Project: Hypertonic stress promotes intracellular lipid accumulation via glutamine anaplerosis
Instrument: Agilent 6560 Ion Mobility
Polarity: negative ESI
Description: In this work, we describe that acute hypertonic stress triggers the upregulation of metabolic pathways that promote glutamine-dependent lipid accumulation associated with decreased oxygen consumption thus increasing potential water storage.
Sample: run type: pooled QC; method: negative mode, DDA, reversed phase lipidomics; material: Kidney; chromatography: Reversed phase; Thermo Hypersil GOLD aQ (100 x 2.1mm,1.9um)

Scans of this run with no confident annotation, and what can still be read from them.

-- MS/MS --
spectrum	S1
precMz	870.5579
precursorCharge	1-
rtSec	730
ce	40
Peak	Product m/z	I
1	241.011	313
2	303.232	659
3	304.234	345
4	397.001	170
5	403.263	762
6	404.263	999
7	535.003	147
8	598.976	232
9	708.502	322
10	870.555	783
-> A weak lead: PI O-38:5, C47H83O12P, [M-H]-. What was isolated is the M+1 isotope of that ion. Confidence 0.68.

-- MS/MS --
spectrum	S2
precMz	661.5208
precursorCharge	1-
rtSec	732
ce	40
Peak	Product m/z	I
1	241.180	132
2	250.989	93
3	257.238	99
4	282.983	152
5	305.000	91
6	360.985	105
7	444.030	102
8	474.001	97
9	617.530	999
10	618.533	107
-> Best ion formula, uncertain: C44H69O4-. Confidence 0.57.
Assigned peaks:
  241.180 C14H25O3-
  617.530 C43H69O2- loss of CO2

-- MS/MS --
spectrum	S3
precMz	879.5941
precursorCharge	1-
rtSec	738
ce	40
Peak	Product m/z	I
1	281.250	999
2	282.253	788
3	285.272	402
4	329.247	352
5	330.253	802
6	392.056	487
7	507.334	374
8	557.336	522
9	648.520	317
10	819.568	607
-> Best ion formula, uncertain: C49H85NO10P-. What was isolated is the M+1 isotope of that ion.

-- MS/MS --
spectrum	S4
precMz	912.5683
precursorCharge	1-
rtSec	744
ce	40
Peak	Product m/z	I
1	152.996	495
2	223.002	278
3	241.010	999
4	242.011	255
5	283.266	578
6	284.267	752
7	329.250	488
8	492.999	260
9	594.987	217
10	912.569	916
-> Composition C49H84O13P-; not identified further. What was isolated is the M+1 isotope of that ion.

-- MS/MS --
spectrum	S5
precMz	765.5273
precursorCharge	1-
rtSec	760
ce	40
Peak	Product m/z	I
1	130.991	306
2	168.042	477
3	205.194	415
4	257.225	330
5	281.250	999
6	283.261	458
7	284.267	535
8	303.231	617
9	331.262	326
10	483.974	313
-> Composition C43H75NO8P-; not identified further. What was isolated is the M+1 isotope of that ion.

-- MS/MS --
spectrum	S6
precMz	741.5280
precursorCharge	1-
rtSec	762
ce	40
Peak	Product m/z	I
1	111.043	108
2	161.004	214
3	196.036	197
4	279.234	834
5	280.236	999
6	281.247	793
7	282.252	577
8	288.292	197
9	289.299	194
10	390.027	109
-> Best ion formula, uncertain: C41H75NO8P-. What was isolated is the M+1 isotope of that ion.

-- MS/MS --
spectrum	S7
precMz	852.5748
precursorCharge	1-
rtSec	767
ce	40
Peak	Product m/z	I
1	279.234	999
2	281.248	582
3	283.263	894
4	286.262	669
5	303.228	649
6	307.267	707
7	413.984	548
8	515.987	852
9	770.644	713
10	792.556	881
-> Best ion formula, uncertain: C47H83NO10P-.

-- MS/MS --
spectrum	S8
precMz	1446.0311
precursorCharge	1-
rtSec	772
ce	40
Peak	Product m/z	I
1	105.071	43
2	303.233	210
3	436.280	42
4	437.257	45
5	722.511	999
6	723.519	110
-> Composition C82H147N2O14P2-; not identified further. Another ion of the same compound would help confirm this. Much of the strong signal is not assigned to this ion.
